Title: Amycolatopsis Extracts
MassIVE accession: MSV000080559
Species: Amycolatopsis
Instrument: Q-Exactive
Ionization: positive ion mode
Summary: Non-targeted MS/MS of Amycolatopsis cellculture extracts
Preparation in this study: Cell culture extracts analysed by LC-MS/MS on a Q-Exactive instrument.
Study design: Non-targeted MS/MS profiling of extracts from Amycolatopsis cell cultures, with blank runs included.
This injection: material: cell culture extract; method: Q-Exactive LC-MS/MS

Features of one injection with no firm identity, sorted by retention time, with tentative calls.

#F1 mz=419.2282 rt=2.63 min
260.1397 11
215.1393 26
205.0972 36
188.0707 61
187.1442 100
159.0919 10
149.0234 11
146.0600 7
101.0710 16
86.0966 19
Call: C21H31N4O5+; most likely C21H30N4O5 as [M+H]+. No structure assigned. Confidence 0.98.
Structure candidates for C21H30N4O5 [M+H]+, most likely first: 6% CC(C)CC(NC(=O)C(N)C(C)O)C(=O)NC(Cc1c[nH]c2ccccc12)C(=O)O | 5% CCC(C)C(NC(=O)C(N)C(C)O)C(=O)NC(Cc1c[nH]c2ccccc12)C(=O)O | 89% not listed
Assigned peaks: 260.1397 C14H18N3O2+ | 215.1393 C10H19N2O3+ | 205.0972 C11H13N2O2+ | 188.0707 C11H10NO2+ | 187.1442 C9H19N2O2+ | 159.0919 C10H11N2+ | 149.0234 C8H5O3+ | 146.0600 C9H8NO+ | 101.0710 C4H9N2O+ | 86.0966 C5H12N+

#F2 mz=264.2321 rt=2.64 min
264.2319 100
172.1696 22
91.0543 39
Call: C17H30NO+; most likely C17H30NO as [M]+. No structure assigned. Class: Benzene and substituted derivatives. Confidence 0.82.
Structure candidates for C17H30NO [M]+, most likely first: 14% C[N+](C)(CCCCCCCCO)Cc1ccccc1 (in silico) | 86% not listed
Assigned peaks: 264.2319 C17H30NO+ precursor | 172.1696 C10H22NO+ | 91.0543 C7H7+

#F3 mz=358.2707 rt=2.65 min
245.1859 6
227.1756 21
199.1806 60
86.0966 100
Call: C18H36N3O4+; most likely C18H35N3O4 as [M+H]+. No structure assigned. Confidence 0.99.
Structure candidates for C18H35N3O4 [M+H]+, most likely first: 15% Leu-leu-leu, CC(C)CC(N)C(=O)NC(CC(C)C)C(=O)NC(CC(C)C)C(=O)O | 4% Ile-Ile-Ile, CCC(C)C(N)C(=O)NC(C(=O)NC(C(=O)O)C(C)CC)C(C)CC | 81% not listed
Assigned peaks: 245.1859 C12H25N2O3+ | 227.1756 C12H23N2O2+ | 199.1806 C11H23N2O+ | 86.0966 C5H12N+

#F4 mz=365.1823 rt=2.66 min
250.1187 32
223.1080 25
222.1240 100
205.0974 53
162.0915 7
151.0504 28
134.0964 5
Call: Tentative composition C17H25N4O5+. Class: Carboxylic acids and derivatives. Confidence 0.70.
Assigned peaks: 250.1187 C12H16N3O3+ | 223.1080 C11H15N2O3+ | 222.1240 C11H16N3O2+ | 205.0974 C11H13N2O2+ | 162.0915 C10H12NO+ | 151.0504 C7H7N2O2+ | 134.0964 C9H12N+

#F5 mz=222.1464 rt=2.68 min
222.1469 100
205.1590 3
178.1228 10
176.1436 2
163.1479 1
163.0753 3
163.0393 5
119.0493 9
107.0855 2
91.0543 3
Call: Tentative composition C11H21NNaO2+.

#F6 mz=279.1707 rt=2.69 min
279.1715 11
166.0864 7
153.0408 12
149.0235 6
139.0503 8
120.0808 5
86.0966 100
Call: [M+H]+ of C15H22N2O3; a weak lead is H-Leu-Phe-OH, CC(C)CC(N)C(=O)NC(Cc1ccccc1)C(=O)O or something close to it. Class: Carboxylic acids and derivatives. Confidence 0.51.
Structure candidates for C15H22N2O3 [M+H]+, most likely first: 51% H-Leu-Phe-OH, CC(C)CC(N)C(=O)NC(Cc1ccccc1)C(=O)O | 6% H-Ile-Phe, CCC(C)C(N)C(=O)NC(Cc1ccccc1)C(=O)O | 43% not listed
Assigned peaks: 279.1715 C15H23N2O3+ precursor | 166.0864 C9H12NO2+ | 149.0235 C8H5O3+ | 139.0503 C6H7N2O2+ | 120.0808 C8H10N+ | 86.0966 C5H12N+

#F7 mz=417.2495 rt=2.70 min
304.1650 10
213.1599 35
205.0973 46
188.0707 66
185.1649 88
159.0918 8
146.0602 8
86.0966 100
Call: [M+H]+ of C22H32N4O4; a weak lead is CCC(C)C(N)C(=O)NC(C(=O)NC(Cc1c[nH]c2ccccc12)C(=O)O)C(C)C or something close to it. Class: Polypeptides. Confidence 0.53.
Assigned peaks: 304.1650 C16H22N3O3+ | 213.1599 C11H21N2O2+ | 205.0973 C11H13N2O2+ | 188.0707 C11H10NO2+ | 185.1649 C10H21N2O+ | 159.0918 C10H11N2+ | 146.0602 C9H8NO+ | 86.0966 C5H12N+

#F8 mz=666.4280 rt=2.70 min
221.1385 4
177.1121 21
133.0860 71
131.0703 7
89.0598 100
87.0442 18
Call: C29H64NO15+; most likely C29H60O15 as [M+NH4]+. No structure assigned. Class: Organooxygen compounds. Confidence 0.83.
Structure candidates for C29H60O15 [M+NH4]+, most likely first: 16% COCCOCCOCCOCCOCCOCCOCCOCCOCCOCCOCCOCCOCCOCCO | 6% OCCOCCOCCOCCOCCOCCOCCCOCCOCCOCCOCCOCCOCCOCCO (in silico) | 78% not listed
Assigned peaks: 221.1385 C10H21O5+ | 177.1121 C8H17O4+ | 133.0860 C6H13O3+ | 131.0703 C6H11O3+ | 89.0598 C4H9O2+ | 87.0442 C4H7O2+

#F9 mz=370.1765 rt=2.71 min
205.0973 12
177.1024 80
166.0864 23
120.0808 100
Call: Likely Phe-Gly-Phe, NC(Cc1ccccc1)C(=O)NCC(=O)NC(Cc1ccccc1)C(=O)O or a close isomer (C20H23N3O4, [M+H]+). Confidence 0.76.
Structure candidates for C20H23N3O4 [M+H]+, most likely first: 76% Phe-Gly-Phe, NC(Cc1ccccc1)C(=O)NCC(=O)NC(Cc1ccccc1)C(=O)O | 24% not listed
Assigned peaks: 205.0973 C11H13N2O2+ | 177.1024 C10H13N2O+ | 166.0864 C9H12NO2+ | 120.0808 C8H10N+

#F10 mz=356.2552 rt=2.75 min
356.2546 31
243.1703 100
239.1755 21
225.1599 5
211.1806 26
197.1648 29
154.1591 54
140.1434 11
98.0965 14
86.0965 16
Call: C18H34N3O4+; most likely C18H33N3O4 as [M+H]+. No structure assigned. Class: Carboxylic acids and derivatives. Confidence 0.80.
Assigned peaks: 356.2546 C18H34N3O4+ precursor | 243.1703 C12H23N2O3+ | 239.1755 C13H23N2O2+ | 225.1599 C12H21N2O2+ | 211.1806 C12H23N2O+ | 197.1648 C11H21N2O+ | 154.1591 C10H20N+ | 140.1434 C9H18N+ | 98.0965 C6H12N+ | 86.0965 C5H12N+

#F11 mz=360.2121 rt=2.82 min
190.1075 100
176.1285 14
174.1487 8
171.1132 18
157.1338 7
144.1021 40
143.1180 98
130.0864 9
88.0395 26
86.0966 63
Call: Tentative composition C16H30N3O6+. The call may need more than this one scan. Confidence 0.61.
Assigned peaks: 190.1075 C8H16NO4+ | 176.1285 C8H18NO3+ | 174.1487 C9H20NO2+ | 171.1132 C8H15N2O2+ | 157.1338 C8H17N2O+ | 144.1021 C7H14NO2+ | 143.1180 C7H15N2O+ | 130.0864 C6H12NO2+ | 88.0395 C3H6NO2+ | 86.0966 C5H12N+

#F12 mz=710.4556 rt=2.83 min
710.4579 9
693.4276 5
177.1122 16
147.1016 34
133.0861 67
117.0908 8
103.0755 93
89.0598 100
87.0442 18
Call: [M+NH4]+ of C31H64O16; best candidate, uncertain: COCCOCCOCCOCCOCCOCCOCCOCCOCCOCCOCCOCCOCCOCCOCCO. Class: Organooxygen compounds. Confidence 0.62.
Structure candidates for C31H64O16 [M+NH4]+, most likely first: 62% COCCOCCOCCOCCOCCOCCOCCOCCOCCOCCOCCOCCOCCOCCOCCO | 38% not listed
Assigned peaks: 710.4579 C31H68NO16+ precursor | 693.4276 C31H65O16+ | 177.1122 C8H17O4+ | 147.1016 C7H15O3+ | 133.0861 C6H13O3+ | 117.0908 C6H13O2+ | 103.0755 C5H11O2+ | 89.0598 C4H9O2+ | 87.0442 C4H7O2+

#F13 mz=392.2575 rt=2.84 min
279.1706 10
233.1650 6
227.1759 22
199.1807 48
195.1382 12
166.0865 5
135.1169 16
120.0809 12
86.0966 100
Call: By mass alone: 135.1169 C10H15+, 120.0809 C8H10N+, 86.0966 C5H12N+. Ranked ion formulas (unconfirmed): C18H38N3O4S+ 0.16.

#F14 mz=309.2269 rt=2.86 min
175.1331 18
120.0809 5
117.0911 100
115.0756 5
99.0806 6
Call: [M+H]+ of C15H32O6; a weak lead is PPG (5), CC(O)COC(C)COC(C)COC(C)COC(C)CO or something close to it. Class: Organooxygen compounds. Confidence 0.50.
Structure candidates for C15H32O6 [M+H]+, most likely first: 20% PPG (5), CC(O)COC(C)COC(C)COC(C)COC(C)CO | 10% OCCCOCCCOCCCOCCCOCCCO | 8% CC(O)COCC(C)OC(C)COCC(C)OC(C)CO | 5% CC(O)COC(C)COCC(C)OCC(C)OCC(C)O | 3% CC(O)COCC(C)OCC(C)OCC(C)OCC(C)O (in silico) | 54% not listed
Assigned peaks: 175.1331 C9H19O3+ | 117.0911 C6H13O2+ | 115.0756 C6H11O2+ | 99.0806 C6H11O+

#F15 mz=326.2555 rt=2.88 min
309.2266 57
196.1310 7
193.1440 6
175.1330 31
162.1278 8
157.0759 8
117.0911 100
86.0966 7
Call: [M+NH4]+ of C15H32O6; a weak lead is PPG (5), CC(O)COC(C)COC(C)COC(C)COC(C)CO or something close to it. Confidence 0.55.
Structure candidates for C15H32O6 [M+NH4]+, most likely first: 32% PPG (5), CC(O)COC(C)COC(C)COC(C)COC(C)CO | 22% OCCCOCCCOCCCOCCCOCCCO | 6% CC(O)COCC(C)OCC(C)OCC(C)OCC(C)O (in silico) | 4% CC(O)COC(C)COCC(C)OCC(C)OCC(C)O | 3% CC(O)COCC(C)OC(C)COCC(C)OC(C)CO | 33% not listed
Assigned peaks: 309.2266 C15H33O6+ | 193.1440 C9H21O4+ | 175.1330 C9H19O3+ | 162.1278 C11H16N+ | 117.0911 C6H13O2+

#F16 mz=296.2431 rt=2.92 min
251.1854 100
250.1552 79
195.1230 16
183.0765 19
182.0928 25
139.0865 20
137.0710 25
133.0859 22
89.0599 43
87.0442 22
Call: C14H34NO5+; most likely C14H30O5 as [M+NH4]+. No structure assigned. This scan alone may not settle the call. Confidence 0.91.
Structure candidates for C14H30O5 [M+NH4]+, most likely first: 32% 1-[2-[2-[2-(2-ethoxyethoxy)ethoxy]ethoxy]ethoxy]butane, CCCCOCCOCCOCCOCCOCC | 68% not listed
Assigned peaks: 251.1854 C12H27O5+ | 195.1230 C8H19O5+ | 133.0859 C6H13O3+ | 89.0599 C4H9O2+ | 87.0442 C4H7O2+

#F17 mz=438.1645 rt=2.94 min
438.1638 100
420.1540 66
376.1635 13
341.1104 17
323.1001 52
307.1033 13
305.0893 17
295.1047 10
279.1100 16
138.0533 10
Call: Losses from the precursor: H2O to 420.1540. Ranked ion formulas (unconfirmed): C21H25N3NaO6+ 0.27.

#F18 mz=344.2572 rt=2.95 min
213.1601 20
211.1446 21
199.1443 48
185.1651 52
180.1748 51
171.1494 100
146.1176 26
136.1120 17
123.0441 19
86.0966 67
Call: By mass alone: 136.1120 C9H14N+, 86.0966 C5H12N+.

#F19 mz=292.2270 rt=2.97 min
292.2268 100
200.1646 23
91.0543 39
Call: C18H30NO2+; most likely C18H30NO2 as [M]+. No structure assigned. Confidence 0.82.
Structure candidates, most likely first: 14% C[N+](C)(CCCCCCCCC(=O)O)Cc1ccccc1 as [M]+ (in silico) | 3% 11-(benzylamino)undecanoic acid, O=C(O)CCCCCCCCCCNCc1ccccc1 as [M+H]+ | 83% not listed
Assigned peaks: 292.2268 C18H30NO2+ precursor | 200.1646 C11H22NO2+ | 91.0543 C7H7+

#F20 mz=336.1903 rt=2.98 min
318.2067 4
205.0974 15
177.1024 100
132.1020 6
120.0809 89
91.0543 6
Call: C17H26N3O4+; most likely C17H25N3O4 as [M+H]+. No structure assigned. Confidence 0.99.
Structure candidates for C17H25N3O4 [M+H]+, most likely first: 20% Gly-Phe-Leu, CC(C)CC(NC(=O)C(Cc1ccccc1)NC(=O)CN)C(=O)O | 6% Gly-Phe-Ile, CCC(C)C(NC(=O)C(Cc1ccccc1)NC(=O)CN)C(=O)O | 3% Phe-Gly-Leu, CC(C)CC(NC(=O)CNC(=O)C(N)Cc1ccccc1)C(=O)O | 71% not listed
Assigned peaks: 205.0974 C11H13N2O2+ | 177.1024 C10H13N2O+ | 132.1020 C6H14NO2+ | 120.0809 C8H10N+ | 91.0543 C7H7+

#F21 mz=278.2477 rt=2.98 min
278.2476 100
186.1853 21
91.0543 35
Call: C18H32NO+; most likely C18H31NO as [M+H]+. No structure assigned. Class: Benzene and substituted derivatives. Confidence 0.85.
Assigned peaks: 278.2476 C18H32NO+ precursor | 186.1853 C11H24NO+ | 91.0543 C7H7+

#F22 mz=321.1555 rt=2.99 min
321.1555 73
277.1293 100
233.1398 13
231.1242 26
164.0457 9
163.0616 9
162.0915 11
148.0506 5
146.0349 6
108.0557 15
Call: By mass alone: 108.0557 C5H6N3+. Ranked ion formulas (unconfirmed): C15H21N4O4+ 0.37.

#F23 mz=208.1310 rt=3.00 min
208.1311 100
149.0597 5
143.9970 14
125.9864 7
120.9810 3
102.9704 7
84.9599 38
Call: Composition C10H19NNaO2+; not identified further. This ion alone may not settle the call.

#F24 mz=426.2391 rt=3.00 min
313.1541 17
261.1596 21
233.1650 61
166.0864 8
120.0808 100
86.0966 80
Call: [M+H]+ of C24H31N3O4; a weak lead is Leu-Phe-Phe, CC(C)CC(N)C(=O)NC(Cc1ccccc1)C(=O)NC(Cc1ccccc1)C(=O)O or something close to it. Class: Polypeptides. Confidence 0.53.
Structure candidates for C24H31N3O4 [M+H]+, most likely first: 25% Phe-Leu-Phe, CC(C)CC(NC(=O)C(N)Cc1ccccc1)C(=O)NC(Cc1ccccc1)C(=O)O | 14% Leu-Phe-Phe, CC(C)CC(N)C(=O)NC(Cc1ccccc1)C(=O)NC(Cc1ccccc1)C(=O)O | 4% Phe-Phe-Leu, CC(C)CC(NC(=O)C(Cc1ccccc1)NC(=O)C(N)Cc1ccccc1)C(=O)O | 3% Phe-Ile-Phe, CCC(C)C(NC(=O)C(N)Cc1ccccc1)C(=O)NC(Cc1ccccc1)C(=O)O | 54% not listed
Assigned peaks: 313.1541 C18H21N2O3+ | 261.1596 C15H21N2O2+ | 233.1650 C14H21N2O+ | 166.0864 C9H12NO2+ | 120.0808 C8H10N+ | 86.0966 C5H12N+

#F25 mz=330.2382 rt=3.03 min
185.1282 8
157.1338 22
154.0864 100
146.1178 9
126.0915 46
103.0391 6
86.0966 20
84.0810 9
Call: C16H32N3O4+; most likely C16H31N3O4 as [M+H]+. No structure assigned. Confidence 0.72.
Assigned peaks: 185.1282 C9H17N2O2+ | 157.1338 C8H17N2O+ | 154.0864 C8H12NO2+ | 146.1178 C7H16NO2+ | 126.0915 C7H12NO+ | 103.0391 C4H7O3+ | 86.0966 C5H12N+ | 84.0810 C5H10N+

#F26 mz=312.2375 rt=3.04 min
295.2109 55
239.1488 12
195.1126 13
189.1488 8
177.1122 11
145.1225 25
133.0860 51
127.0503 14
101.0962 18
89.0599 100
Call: Likely 2-[2-[2-[2-(2-butoxyethoxy)ethoxy]ethoxy]ethoxy]ethanol, CCCCOCCOCCOCCOCCOCCO (C14H30O6, [M+NH4]+). Class: Organooxygen compounds. Confidence 0.72.
Structure candidates for C14H30O6 [M+NH4]+, most likely first: 72% 2-[2-[2-[2-(2-butoxyethoxy)ethoxy]ethoxy]ethoxy]ethanol, CCCCOCCOCCOCCOCCOCCO | 28% not listed
Assigned peaks: 295.2109 C14H31O6+ | 239.1488 C10H23O6+ | 145.1225 C8H17O2+ | 133.0860 C6H13O3+ | 101.0962 C6H13O+ | 89.0599 C4H9O2+

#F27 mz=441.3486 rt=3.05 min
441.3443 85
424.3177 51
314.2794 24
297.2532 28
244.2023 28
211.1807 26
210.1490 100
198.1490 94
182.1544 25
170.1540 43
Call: Unassigned.

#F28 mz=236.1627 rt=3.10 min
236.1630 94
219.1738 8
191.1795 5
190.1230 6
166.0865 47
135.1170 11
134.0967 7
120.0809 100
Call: Tentative composition C12H23NNaO2+. This ion alone may not settle the call. Confidence 0.59.
Assigned peaks: 236.1630 C12H23NNaO2+ precursor | 135.1170 C10H15+ | 134.0967 C9H12N+ | 120.0809 C8H10N+

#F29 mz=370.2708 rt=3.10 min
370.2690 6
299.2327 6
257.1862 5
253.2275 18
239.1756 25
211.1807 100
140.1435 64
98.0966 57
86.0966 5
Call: Tentative composition C19H36N3O4+. This scan alone may not settle the call. Confidence 0.71.
Assigned peaks: 370.2690 C19H36N3O4+ precursor | 299.2327 C16H31N2O3+ | 257.1862 C13H25N2O3+ | 253.2275 C15H29N2O+ | 239.1756 C13H23N2O2+ | 211.1807 C12H23N2O+ | 140.1435 C9H18N+ | 98.0966 C6H12N+ | 86.0966 C5H12N+

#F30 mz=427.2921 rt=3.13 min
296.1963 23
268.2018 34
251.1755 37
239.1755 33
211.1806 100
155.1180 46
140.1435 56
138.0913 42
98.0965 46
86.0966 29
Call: C21H39N4O5+; most likely C21H38N4O5 as [M+H]+. No structure assigned. Confidence 0.77.
Assigned peaks: 296.1963 C15H26N3O3+ | 268.2018 C14H26N3O2+ | 251.1755 C14H23N2O2+ | 239.1755 C13H23N2O2+ | 211.1806 C12H23N2O+ | 155.1180 C8H15N2O+ | 140.1435 C9H18N+ | 138.0913 C8H12NO+ | 98.0965 C6H12N+ | 86.0966 C5H12N+

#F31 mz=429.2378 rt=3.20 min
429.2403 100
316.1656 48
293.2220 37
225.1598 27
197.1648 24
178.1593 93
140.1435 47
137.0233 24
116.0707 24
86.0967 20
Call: By mass alone: 140.1435 C9H18N+, 116.0707 C5H10NO2+, 86.0967 C5H12N+. Ranked ion formulas (unconfirmed): C24H33N2O5+ 0.40.

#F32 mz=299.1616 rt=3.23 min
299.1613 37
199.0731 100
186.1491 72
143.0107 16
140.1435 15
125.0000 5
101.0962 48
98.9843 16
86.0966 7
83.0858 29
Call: Likely Bis(2-butoxyethyl) hydrogen phosphate, CCCCOCCOP(=O)(O)OCCOCCCC or a close isomer (C12H27O6P, [M+H]+). Class: Organic phosphoric acids and derivatives. Confidence 0.81.
Structure candidates for C12H27O6P [M+H]+, most likely first: 39% Bis(2-butoxyethyl) hydrogen phosphate, CCCCOCCOP(=O)(O)OCCOCCCC | 61% not listed
Assigned peaks: 299.1613 C12H28O6P+ precursor | 199.0731 C6H16O5P+ | 143.0107 C2H8O5P+ | 125.0000 C2H6O4P+ | 101.0962 C6H13O+ | 98.9843 H4O4P+ | 83.0858 C6H11+

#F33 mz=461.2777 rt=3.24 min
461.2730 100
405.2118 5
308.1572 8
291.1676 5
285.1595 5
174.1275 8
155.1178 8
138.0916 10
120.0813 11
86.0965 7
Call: By mass alone: 174.1275 C12H16N+, 138.0916 C8H12NO+, 120.0813 C8H10N+, 86.0965 C5H12N+.

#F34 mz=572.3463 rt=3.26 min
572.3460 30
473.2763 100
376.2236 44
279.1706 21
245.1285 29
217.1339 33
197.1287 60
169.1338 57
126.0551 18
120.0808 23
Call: [M+H]+ of C30H45N5O6; a weak lead is CC(C)CC(NC(=O)C(Cc1ccccc1)NC(=O)C1CCCN1C(=O)C1CCCN1C(=O)C(N)C(C)C)C(=O)O or something close to it. Class: Polypeptides. Confidence 0.57.
Structure candidates for C30H45N5O6 [M+H]+, most likely first: 57% CC(C)CC(NC(=O)C(Cc1ccccc1)NC(=O)C1CCCN1C(=O)C1CCCN1C(=O)C(N)C(C)C)C(=O)O | 5% CCC(C)C(NC(=O)C(Cc1ccccc1)NC(=O)C1CCCN1C(=O)C1CCCN1C(=O)C(N)C(C)C)C(=O)O (in silico) | 38% not listed
Assigned peaks: 572.3460 C30H46N5O6+ precursor | 473.2763 C25H37N4O5+ | 376.2236 C20H30N3O4+ | 279.1706 C15H23N2O3+ | 245.1285 C14H17N2O2+ | 217.1339 C13H17N2O+ | 197.1287 C10H17N2O2+ | 169.1338 C9H17N2O+ | 126.0551 C6H8NO2+ | 120.0808 C8H10N+
